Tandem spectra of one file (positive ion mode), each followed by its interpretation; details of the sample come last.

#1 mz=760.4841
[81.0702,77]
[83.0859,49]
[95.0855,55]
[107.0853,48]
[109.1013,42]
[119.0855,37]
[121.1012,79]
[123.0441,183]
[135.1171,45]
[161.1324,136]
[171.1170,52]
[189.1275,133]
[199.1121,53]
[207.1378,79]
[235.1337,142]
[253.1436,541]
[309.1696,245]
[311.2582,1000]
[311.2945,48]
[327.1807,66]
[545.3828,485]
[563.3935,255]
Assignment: Small ions: 171.1170 C13H15+, 161.1324 C12H17+, 123.0441 C7H7O2+, 121.1012 C9H13+, 95.0855 C7H11+, 81.0702 C6H9+. No confident formula. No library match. Retention 5.8 min.

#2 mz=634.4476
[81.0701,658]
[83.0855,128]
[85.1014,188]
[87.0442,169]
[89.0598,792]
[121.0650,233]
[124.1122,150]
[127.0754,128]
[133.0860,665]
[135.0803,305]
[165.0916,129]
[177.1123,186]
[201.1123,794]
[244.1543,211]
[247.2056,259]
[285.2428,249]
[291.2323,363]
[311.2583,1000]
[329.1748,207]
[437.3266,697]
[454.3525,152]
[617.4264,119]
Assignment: Small ions: 165.0916 C10H13O2+, 135.0803 C9H11O+, 133.0860 C6H13O3+, 127.0754 C7H11O2+, 124.1122 C8H14N+, 121.0650 C8H9O+, 89.0598 C4H9O2+, 87.0442 C4H7O2+, 85.1014 C6H13+, 83.0855 C6H11+, 81.0701 C6H9+. Possible markers: 133.0860 (polyethylene glycol unit), 89.0598 (polyethylene glycol unit). No confident formula. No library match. Retention 5.5 min.

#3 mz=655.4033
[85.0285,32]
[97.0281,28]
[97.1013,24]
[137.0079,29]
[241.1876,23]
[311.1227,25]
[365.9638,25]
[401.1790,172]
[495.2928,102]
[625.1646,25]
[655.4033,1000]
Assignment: Small ions: 97.1013 C7H13+, 97.0281 C5H5O2+, 85.0285 C4H5O2+. No confident formula. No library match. Retention 5.5 min.

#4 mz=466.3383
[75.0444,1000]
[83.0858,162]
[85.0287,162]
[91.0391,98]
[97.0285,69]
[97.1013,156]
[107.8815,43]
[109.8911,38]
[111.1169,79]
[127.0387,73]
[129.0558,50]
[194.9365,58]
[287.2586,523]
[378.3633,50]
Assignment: Best ion formula, uncertain: C23H48NO8+. Confidence 0.70. Retention 5.2 min.
Assigned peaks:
- 75.0444 C3H7O2+
- 83.0858 C6H11+
- 85.0287 C4H5O2+
- 91.0391 C3H7O3+
- 97.0285 C5H5O2+
- 97.1013 C7H13+
- 111.1169 C8H15+
- 127.0387 C6H7O3+
- 287.2586 C17H35O3+

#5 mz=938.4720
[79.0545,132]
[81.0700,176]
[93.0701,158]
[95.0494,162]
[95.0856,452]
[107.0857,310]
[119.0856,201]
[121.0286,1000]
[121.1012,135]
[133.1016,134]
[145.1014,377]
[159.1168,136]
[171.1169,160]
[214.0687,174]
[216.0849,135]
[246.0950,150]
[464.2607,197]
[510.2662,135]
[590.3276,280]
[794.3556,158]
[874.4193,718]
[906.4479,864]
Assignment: Losses from the precursor: CH4O to 906.4479. Small ions: 171.1169 C13H15+, 159.1168 C12H15+, 145.1014 C11H13+, 133.1016 C10H13+, 121.1012 C9H13+, 119.0856 C9H11+, 107.0857 C8H11+, 95.0856 C7H11+, 95.0494 C6H7O+, 93.0701 C7H9+, 81.0700 C6H9+, 79.0545 C6H7+. No confident formula. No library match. Retention 5.8 min.

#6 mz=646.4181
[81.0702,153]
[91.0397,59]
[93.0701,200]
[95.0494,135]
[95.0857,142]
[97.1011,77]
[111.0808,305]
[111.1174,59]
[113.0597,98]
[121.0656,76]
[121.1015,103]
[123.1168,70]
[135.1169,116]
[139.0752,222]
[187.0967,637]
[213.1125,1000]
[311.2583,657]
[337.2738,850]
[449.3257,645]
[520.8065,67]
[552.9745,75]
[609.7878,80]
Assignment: Small ions: 135.1169 C10H15+, 123.1168 C9H15+, 121.1015 C9H13+, 113.0597 C6H9O2+, 111.1174 C8H15+, 111.0808 C7H11O+, 97.1011 C7H13+, 95.0857 C7H11+, 95.0494 C6H7O+, 93.0701 C7H9+, 91.0397 C3H7O3+, 81.0702 C6H9+. Candidate ion formulas, none certain: C33H60NO11+ 0.39. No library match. Retention 5.7 min.

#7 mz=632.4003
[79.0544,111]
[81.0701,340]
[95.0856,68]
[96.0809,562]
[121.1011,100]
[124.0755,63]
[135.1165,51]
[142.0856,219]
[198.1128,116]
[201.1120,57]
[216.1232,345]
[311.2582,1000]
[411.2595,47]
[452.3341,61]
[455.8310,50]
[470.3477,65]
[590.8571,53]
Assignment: Candidate ion formulas, none certain: C32H58NO11+ 0.63. Assuming C32H58NO11+: main product ions: 470.3477 C26H48NO6+, 411.2595 C19H39O9+, 311.2582 C19H35O3+, 216.1232 C10H18NO4+, 201.1120 C10H17O4+, 198.1128 C10H16NO3+, 135.1165 C10H15+, 121.1011 C9H13+, 95.0856 C7H11+, 81.0701 C6H9+, 79.0544 C6H7+. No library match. Retention 5.3 min.

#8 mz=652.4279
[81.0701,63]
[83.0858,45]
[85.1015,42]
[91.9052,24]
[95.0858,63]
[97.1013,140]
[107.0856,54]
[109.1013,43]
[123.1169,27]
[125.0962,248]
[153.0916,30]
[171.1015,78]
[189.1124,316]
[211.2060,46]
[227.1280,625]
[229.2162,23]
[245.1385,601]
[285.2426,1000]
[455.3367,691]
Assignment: Candidate ion formulas, none certain: C32H62NO12+ 0.72. The first would be C32H58O12 as [M+NH4]+. Assuming C32H62NO12+: assigned ions: 455.3367 C26H47O6+, 285.2426 C17H33O3+, 245.1385 C12H21O5+, 227.1280 C12H19O4+, 211.2060 C14H27O+, 189.1124 C9H17O4+, 171.1015 C9H15O3+, 125.0962 C8H13O+, 109.1013 C8H13+, 107.0856 C8H11+, 97.1013 C7H13+, 95.0858 C7H11+, 85.1015 C6H13+, 83.0858 C6H11+, 81.0701 C6H9+. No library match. Retention 5.3 min.

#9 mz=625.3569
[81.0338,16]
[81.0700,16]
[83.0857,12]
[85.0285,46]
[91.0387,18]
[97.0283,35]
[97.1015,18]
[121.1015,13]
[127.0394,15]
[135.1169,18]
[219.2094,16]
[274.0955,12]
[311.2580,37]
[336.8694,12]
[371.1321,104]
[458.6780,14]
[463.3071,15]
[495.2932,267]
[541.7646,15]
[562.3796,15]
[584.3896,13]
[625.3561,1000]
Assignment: Small ions: 135.1169 C10H15+, 127.0394 C6H7O3+, 97.1015 C7H13+, 97.0283 C5H5O2+, 91.0387 C3H7O3+, 85.0285 C4H5O2+, 81.0700 C6H9+, 81.0338 C5H5O+. Candidate ion formulas, none certain: C31H54NaO11+ 0.23. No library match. Retention 5.4 min.

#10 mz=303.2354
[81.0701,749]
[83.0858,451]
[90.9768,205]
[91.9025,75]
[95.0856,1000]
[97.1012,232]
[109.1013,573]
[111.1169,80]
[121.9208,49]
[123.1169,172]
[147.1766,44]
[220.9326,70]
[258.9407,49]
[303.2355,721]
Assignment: Candidate ion formulas, none certain: C17H35O2S+ 0.79. The first would be C17H34O2S as [M+H]+. Assuming C17H35O2S+: fragment formulas: 123.1169 C9H15+, 111.1169 C8H15+, 109.1013 C8H13+, 97.1012 C7H13+, 95.0856 C7H11+, 83.0858 C6H11+, 81.0701 C6H9+. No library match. Retention 5.3 min.

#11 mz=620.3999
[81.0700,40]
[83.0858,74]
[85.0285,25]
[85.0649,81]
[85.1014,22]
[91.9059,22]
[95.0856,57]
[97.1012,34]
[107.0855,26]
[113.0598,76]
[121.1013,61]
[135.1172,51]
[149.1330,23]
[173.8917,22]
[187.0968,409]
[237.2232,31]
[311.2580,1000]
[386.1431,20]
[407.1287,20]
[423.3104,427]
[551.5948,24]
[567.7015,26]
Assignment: Small ions: 135.1172 C10H15+, 121.1013 C9H13+, 113.0598 C6H9O2+, 95.0856 C7H11+, 85.0649 C5H9O+, 83.0858 C6H11+. Candidate ion formulas, none certain: C31H58NO11+ 0.19. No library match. Retention 5.4 min.

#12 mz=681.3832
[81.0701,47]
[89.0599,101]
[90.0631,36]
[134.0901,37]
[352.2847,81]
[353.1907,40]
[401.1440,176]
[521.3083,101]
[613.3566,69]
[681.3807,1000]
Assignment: Small ions: 89.0599 C4H9O2+, 81.0701 C6H9+. Possible markers: 89.0599 (polyethylene glycol unit). No confident formula. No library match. Retention 5.4 min.

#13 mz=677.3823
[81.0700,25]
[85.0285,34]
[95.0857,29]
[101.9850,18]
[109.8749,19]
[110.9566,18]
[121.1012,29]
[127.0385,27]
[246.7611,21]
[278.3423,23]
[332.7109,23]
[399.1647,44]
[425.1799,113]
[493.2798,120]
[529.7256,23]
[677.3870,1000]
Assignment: Small ions: 121.1012 C9H13+, 95.0857 C7H11+, 85.0285 C4H5O2+, 81.0700 C6H9+. Candidate ion formulas, none certain: C37H58O9P+ 0.36. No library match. Retention 5.7 min.

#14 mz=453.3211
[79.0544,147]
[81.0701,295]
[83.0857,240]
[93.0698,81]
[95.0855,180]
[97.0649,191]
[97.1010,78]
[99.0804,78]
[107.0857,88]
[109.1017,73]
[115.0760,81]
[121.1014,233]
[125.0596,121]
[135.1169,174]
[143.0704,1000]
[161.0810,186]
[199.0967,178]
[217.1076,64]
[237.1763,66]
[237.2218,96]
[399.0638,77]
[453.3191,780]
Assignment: Best ion formula, uncertain: C26H45O6+. Confidence 0.73. Retention 5.2 min.
Ranked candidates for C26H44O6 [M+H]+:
- 0.12 CCCC1OC(=O)C(C)C2CCC(O2)C(C)C(CCC)OC(=O)C(C)C2CCC(O2)C1C
- 0.88 other
Assigned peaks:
- 79.0544 C6H7+
- 81.0701 C6H9+
- 83.0857 C6H11+
- 93.0698 C7H9+
- 95.0855 C7H11+
- 97.0649 C6H9O+
- 97.1010 C7H13+
- 99.0804 C6H11O+
- 107.0857 C8H11+
- 109.1017 C8H13+
- 115.0760 C6H11O2+
- 121.1014 C9H13+
- 125.0596 C7H9O2+
- 135.1169 C10H15+
- 143.0704 C7H11O3+
- 161.0810 C7H13O4+
- 199.0967 C10H15O4+
- 217.1076 C10H17O5+
- 237.2218 C16H29O+
- 453.3191 C26H45O6+ precursor

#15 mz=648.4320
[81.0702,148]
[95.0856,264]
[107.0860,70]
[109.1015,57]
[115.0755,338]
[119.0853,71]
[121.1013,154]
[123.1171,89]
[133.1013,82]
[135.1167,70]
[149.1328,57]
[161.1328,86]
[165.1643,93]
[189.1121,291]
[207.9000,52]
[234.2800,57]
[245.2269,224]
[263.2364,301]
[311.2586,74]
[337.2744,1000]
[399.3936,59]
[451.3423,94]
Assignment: Candidate ion formulas, none certain: C33H62NO11+ 0.77. The first would be C33H58O11 as [M+NH4]+. Assuming C33H62NO11+: main product ions: 451.3423 C27H47O5+, 337.2744 C21H37O3+, 311.2586 C19H35O3+, 263.2364 C18H31O+, 245.2269 C18H29+, 189.1121 C9H17O4+, 165.1643 C12H21+, 161.1328 C12H17+, 149.1328 C11H17+, 135.1167 C10H15+, 133.1013 C10H13+, 123.1171 C9H15+, 121.1013 C9H13+, 119.0853 C9H11+, 115.0755 C6H11O2+, 109.1015 C8H13+, 107.0860 C8H11+, 95.0856 C7H11+, 81.0702 C6H9+. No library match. Retention 5.4 min.

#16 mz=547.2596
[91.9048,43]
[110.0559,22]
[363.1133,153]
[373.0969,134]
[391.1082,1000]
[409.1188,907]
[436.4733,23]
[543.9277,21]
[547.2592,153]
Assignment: Candidate ion formulas, none certain: C35H35N2O4+ 0.34. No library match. Retention 5.3 min.

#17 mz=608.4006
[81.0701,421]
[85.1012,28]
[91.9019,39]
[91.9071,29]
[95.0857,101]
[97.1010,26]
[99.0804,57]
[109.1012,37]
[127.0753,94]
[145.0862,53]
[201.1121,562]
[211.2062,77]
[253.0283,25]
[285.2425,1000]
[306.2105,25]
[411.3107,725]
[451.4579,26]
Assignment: Candidate ion formulas, none certain: C30H58NO11+ 0.75. Assuming C30H58NO11+: fragments: 411.3107 C24H43O5+, 285.2425 C17H33O3+, 211.2062 C14H27O+, 201.1121 C10H17O4+, 145.0862 C7H13O3+, 127.0753 C7H11O2+, 99.0804 C6H11O+, 95.0857 C7H11+, 81.0701 C6H9+. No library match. Retention 5.4 min.

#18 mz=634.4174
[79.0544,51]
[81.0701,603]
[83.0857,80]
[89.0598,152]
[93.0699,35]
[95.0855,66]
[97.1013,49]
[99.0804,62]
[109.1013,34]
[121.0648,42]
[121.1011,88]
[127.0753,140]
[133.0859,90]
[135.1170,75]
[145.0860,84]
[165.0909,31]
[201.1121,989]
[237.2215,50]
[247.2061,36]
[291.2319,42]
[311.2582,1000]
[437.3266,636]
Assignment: Ion C32H60NO11+, likely [M+NH4]+ of C32H56O11; structure open. Confidence 0.85. Retention 5.6 min.
Assigned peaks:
- 79.0544 C6H7+
- 81.0701 C6H9+
- 83.0857 C6H11+
- 89.0598 C4H9O2+
- 95.0855 C7H11+
- 97.1013 C7H13+
- 99.0804 C6H11O+
- 121.0648 C8H9O+
- 121.1011 C9H13+
- 127.0753 C7H11O2+
- 133.0859 C6H13O3+
- 135.1170 C10H15+
- 145.0860 C7H13O3+
- 201.1121 C10H17O4+
- 237.2215 C16H29O+
- 291.2319 C19H31O2+
- 311.2582 C19H35O3+
- 437.3266 C26H45O5+

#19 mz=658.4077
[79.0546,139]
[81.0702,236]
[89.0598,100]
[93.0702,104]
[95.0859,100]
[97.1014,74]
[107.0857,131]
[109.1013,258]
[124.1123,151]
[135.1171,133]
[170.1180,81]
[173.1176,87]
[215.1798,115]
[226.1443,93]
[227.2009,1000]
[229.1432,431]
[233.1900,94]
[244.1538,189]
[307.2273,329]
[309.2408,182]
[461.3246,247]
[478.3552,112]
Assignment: Small ions: 173.1176 C9H17O3+, 170.1180 C9H16NO2+, 135.1171 C10H15+, 124.1123 C8H14N+, 109.1013 C8H13+, 107.0857 C8H11+, 97.1014 C7H13+, 95.0859 C7H11+, 93.0702 C7H9+, 89.0598 C4H9O2+, 81.0702 C6H9+, 79.0546 C6H7+. No confident formula. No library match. Retention 5.3 min.

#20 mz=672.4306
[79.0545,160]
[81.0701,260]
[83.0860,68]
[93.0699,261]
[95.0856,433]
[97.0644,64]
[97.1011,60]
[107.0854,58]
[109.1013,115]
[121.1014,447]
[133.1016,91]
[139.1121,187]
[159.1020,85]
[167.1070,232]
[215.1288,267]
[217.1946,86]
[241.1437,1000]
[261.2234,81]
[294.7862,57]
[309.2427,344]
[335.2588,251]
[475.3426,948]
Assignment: Small ions: 159.1020 C8H15O3+, 139.1121 C9H15O+, 133.1016 C10H13+, 121.1014 C9H13+, 109.1013 C8H13+, 107.0854 C8H11+, 97.1011 C7H13+, 95.0856 C7H11+, 93.0699 C7H9+, 83.0860 C6H11+, 81.0701 C6H9+, 79.0545 C6H7+. Candidate ion formulas, none certain: C35H62NO11+ 0.30. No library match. Retention 5.7 min.

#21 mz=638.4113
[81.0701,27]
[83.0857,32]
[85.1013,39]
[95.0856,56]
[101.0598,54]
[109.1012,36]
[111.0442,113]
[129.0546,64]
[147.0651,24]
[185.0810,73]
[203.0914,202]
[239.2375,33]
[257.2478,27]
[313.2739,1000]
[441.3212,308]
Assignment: Candidate ion formulas, none certain: C31H60NO12+ 0.79. The first would be C31H56O12 as [M+NH4]+. Assuming C31H60NO12+: main product ions: 441.3212 C25H45O6+, 313.2739 C19H37O3+, 203.0914 C9H15O5+, 185.0810 C9H13O4+, 129.0546 C6H9O3+, 111.0442 C6H7O2+, 101.0598 C5H9O2+, 95.0856 C7H11+. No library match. Retention 5.5 min.

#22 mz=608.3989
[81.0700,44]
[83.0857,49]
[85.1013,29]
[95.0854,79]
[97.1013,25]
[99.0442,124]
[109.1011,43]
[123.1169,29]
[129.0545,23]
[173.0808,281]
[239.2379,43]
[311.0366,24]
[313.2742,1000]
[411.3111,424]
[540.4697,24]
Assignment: Small ions: 99.0442 C5H7O2+, 95.0854 C7H11+. Candidate ion formulas, none certain: C28H59NNaO11+ 0.24; C34H58NO6S+ 0.11. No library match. Retention 5.8 min.

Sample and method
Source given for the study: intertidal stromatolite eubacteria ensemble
MS platform: Q Exactive
Preparation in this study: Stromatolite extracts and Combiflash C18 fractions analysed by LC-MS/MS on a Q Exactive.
Setting: intertidal pool
Dataset: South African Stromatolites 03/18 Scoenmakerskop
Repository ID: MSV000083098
